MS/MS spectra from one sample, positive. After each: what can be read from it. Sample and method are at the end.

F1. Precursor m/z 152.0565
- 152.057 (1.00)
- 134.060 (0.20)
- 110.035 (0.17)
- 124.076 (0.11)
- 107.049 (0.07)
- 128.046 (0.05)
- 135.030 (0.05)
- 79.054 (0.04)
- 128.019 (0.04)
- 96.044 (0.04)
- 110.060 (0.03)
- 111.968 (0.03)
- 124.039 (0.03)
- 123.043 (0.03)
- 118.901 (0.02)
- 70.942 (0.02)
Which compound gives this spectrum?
Ion formula C5H6N5O+; adduct and structure open. RT 0.5 min.

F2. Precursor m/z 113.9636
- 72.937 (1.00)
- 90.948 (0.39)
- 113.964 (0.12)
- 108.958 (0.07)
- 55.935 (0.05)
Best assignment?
Reads as inorganic or metal-containing ion. Confidence 0.80. RT 0.8 min.

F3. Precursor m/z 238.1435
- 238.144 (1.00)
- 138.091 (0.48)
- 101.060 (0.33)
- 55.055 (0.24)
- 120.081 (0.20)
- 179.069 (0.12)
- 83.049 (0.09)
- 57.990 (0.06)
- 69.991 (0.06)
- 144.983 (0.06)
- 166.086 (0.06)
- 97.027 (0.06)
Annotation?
Ion C13H20NO3+, likely [M+H]+ of C13H19NO3; structure open. Confidence 0.71. RT 0.5 min.
Candidates for C13H19NO3 [M+H]+, with the chance of each: 7-Angelylretronecine, CC=C(C)C(=O)OC1CCN2CC=C(CO)C12, p=0.38 | CC=C(C)C(=O)OCC1=CCN2CCC(O)C12, p=0.07 | CC=C(C)C(=O)OCC1=CCN2CC(O)CC12, p=0.06 | CC=C(C)C(=O)OC1CC2C(CO)=CCN2C1, p=0.05 | something else, p=0.44
Peaks: 238.144: C13H20NO3+ (precursor) | 179.069: C10H11O3+ (loss of C3H9N) | 166.086: C9H12NO2+ (loss of C4H8O) | 138.091: C8H12NO+ (loss of C5H8O2) | 120.081: C8H10N+ (loss of C5H10O3) | 101.060: C5H9O2+ (loss of C8H11NO) | 83.049: C5H7O+ (loss of C8H13NO2) | 55.055: C4H7+ (loss of C9H13NO3)

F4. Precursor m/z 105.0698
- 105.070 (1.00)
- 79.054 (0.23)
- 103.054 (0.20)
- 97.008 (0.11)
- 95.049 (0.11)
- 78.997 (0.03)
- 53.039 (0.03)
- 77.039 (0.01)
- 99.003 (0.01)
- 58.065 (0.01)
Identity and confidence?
Ion formula C8H9+; adduct and structure open. A better scan would help confirm this. RT 0.6 min.

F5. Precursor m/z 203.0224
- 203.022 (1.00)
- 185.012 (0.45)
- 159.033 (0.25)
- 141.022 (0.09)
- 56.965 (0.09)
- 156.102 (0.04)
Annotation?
Likely calcium adduct ion: CaC6H11O5+. Confidence 0.77. RT 0.7 min.

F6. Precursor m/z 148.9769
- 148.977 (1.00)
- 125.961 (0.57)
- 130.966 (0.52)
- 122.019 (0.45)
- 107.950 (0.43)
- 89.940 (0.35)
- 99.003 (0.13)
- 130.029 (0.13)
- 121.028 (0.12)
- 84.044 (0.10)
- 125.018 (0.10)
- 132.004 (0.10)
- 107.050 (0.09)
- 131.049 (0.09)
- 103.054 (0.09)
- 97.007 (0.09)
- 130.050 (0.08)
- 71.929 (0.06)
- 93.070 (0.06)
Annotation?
Reads as inorganic or metal-containing ion. Confidence 0.80. RT 0.6 min.

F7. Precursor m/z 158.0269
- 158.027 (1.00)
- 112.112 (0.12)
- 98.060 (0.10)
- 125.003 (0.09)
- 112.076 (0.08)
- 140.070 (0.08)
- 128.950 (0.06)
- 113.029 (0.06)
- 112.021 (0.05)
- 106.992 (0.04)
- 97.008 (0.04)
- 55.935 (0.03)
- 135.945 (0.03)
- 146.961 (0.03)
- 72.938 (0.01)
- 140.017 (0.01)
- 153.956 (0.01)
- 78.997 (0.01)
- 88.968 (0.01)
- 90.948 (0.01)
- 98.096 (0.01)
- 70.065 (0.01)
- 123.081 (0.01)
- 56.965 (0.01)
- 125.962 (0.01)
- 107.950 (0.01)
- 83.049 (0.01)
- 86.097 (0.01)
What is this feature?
Tentative composition C6H8NO2S+. The call may need more than this one scan. RT 0.5 min.

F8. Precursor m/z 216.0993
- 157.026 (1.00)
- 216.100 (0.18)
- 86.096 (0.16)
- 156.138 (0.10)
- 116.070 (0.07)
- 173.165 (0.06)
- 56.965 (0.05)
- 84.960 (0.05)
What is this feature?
Ion C11H15NNaO2+, likely [M+Na]+ of C11H15NO2; structure open. A better scan would help confirm this. Confidence 0.74. RT 0.6 min.
Peaks: 216.100: C11H15NNaO2+ (precursor) | 157.026: C8H6NaO2+ (loss of C3H9N) | 116.070: C5H10NO2+ (loss of C6H5Na) | 86.096: C5H12N+ (loss of C6H3NaO2)

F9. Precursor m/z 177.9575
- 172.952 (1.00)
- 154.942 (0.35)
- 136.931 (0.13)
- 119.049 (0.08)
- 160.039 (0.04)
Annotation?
Reads as inorganic or metal-containing ion. Confidence 0.80. RT 0.6 min.

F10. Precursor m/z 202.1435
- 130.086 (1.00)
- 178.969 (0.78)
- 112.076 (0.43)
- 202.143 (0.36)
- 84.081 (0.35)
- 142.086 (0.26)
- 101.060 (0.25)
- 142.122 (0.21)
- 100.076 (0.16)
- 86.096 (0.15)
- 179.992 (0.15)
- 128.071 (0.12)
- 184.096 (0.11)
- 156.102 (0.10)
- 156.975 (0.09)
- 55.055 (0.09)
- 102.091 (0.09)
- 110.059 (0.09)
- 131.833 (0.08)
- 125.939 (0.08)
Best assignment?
Ion C10H20NO3+, likely [M+H]+ of C10H19NO3; structure open. Confidence 0.84. RT 0.5 min.
Candidates for C10H19NO3 [M+H]+, with the chance of each: CC(=O)CC(C)NC(C(=O)O)C(C)C, p=0.30 | something else, p=0.70
Peaks: 202.143: C10H20NO3+ (precursor) | 156.102: C8H14NO2+ (loss of C2H6O) | 142.122: C8H16NO+ (loss of C2H4O2) | 142.086: C7H12NO2+ (loss of C3H8O) | 130.086: C6H12NO2+ (loss of C4H8O) | 128.071: C6H10NO2+ (loss of C4H10O) | 112.076: C6H10NO+ (loss of C4H10O2) | 110.059: C6H8NO+ (loss of C4H12O2) | 102.091: C5H12NO+ (loss of C5H8O2) | 101.060: C5H9O2+ (loss of C5H11NO) | 100.076: C5H10NO+ (loss of C5H10O2) | 86.096: C5H12N+ (loss of C5H8O3) | 84.081: C5H10N+ (loss of C5H10O3) | 55.055: C4H7+ (loss of C6H13NO3)

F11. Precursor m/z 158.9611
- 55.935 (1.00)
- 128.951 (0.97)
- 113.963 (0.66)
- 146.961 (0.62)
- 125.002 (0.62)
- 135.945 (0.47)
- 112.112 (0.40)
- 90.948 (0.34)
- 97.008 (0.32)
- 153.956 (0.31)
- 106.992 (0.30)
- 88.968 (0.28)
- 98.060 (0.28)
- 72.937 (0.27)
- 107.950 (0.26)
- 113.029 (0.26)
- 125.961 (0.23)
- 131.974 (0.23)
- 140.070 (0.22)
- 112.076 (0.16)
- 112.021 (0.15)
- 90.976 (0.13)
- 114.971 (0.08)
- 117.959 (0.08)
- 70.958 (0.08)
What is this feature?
Reads as inorganic or metal-containing ion. Confidence 0.80. RT 0.6 min.

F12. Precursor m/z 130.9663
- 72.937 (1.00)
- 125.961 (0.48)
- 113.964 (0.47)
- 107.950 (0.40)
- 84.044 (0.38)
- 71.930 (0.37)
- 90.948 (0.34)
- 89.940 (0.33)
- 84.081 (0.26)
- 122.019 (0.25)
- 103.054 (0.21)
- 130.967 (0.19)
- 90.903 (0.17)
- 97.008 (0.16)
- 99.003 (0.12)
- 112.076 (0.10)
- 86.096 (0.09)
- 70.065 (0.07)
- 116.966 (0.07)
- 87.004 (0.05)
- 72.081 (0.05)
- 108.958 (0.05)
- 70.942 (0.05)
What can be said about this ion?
Likely iron adduct ion: FeC2H5NO2+. Confidence 0.97. RT 0.5 min.

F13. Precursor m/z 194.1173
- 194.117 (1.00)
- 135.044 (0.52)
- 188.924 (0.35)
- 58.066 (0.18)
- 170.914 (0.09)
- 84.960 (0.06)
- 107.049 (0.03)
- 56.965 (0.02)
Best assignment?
[M]+ of C11H16NO2; best candidate, uncertain: (4-carboxyphenyl)methyl-trimethylazanium, C[N+](C)(C)Cc1ccc(C(=O)O)cc1. Class: Benzene and substituted derivatives. Confidence 0.67. RT 0.6 min.
Candidates for C11H16NO2 [M]+, with the chance of each: (4-carboxyphenyl)methyl-trimethylazanium, C[N+](C)(C)Cc1ccc(C(=O)O)cc1, p=0.67 | (3-carboxyphenyl)methyl-trimethylazanium, C[N+](C)(C)Cc1cccc(C(=O)O)c1, p=0.03 | something else, p=0.30
Peaks: 194.117: C11H16NO2+ (precursor) | 135.044: C8H7O2+ (loss of C3H9N) | 107.049: C7H7O+ (loss of C4H9NO) | 58.066: C3H8N+ (loss of C8H8O2)

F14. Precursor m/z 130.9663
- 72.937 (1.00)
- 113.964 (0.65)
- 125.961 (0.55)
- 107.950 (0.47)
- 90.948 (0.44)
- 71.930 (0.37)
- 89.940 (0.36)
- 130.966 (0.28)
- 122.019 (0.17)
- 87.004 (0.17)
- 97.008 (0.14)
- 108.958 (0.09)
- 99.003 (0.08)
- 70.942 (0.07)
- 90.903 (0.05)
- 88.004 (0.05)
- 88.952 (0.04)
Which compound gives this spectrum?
Reads as inorganic or metal-containing ion. Confidence 0.80. RT 1.0 min.

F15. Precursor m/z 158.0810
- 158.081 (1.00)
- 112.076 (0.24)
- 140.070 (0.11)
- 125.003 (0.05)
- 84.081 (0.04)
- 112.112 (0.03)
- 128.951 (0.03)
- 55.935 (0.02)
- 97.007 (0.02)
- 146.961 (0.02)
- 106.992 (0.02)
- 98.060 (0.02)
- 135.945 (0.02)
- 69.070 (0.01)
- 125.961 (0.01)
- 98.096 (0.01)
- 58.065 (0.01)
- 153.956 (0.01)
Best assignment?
Ion C7H12NO3+, likely [M+H]+ of C7H11NO3; structure open. Confidence 0.83. RT 0.4 min.
Peaks: 158.081: C7H12NO3+ (precursor) | 140.070: C7H10NO2+ (loss of H2O) | 112.076: C6H10NO+ (loss of CH2O2) | 98.060: C5H8NO+ (loss of C2H4O2) | 84.081: C5H10N+ (loss of C2H2O3) | 69.070: C5H9+ (loss of C2H3NO3) | 58.065: C3H8N+ (loss of C4H4O3)

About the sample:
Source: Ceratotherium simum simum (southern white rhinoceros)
MS platform: Q Exactive
Study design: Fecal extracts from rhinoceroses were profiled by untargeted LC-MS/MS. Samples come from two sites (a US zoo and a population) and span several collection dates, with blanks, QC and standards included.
Sample: health: healthy; latitude and longitude as deposited: 32.88 N, 117.23 W; extract: methanol-water (1:1); method: C18 reverse phase, positive ESI, Q Exactive; material: feces; sex: female; setting: zoo
Title: SD Zoo - Rhino fecal samples 2019
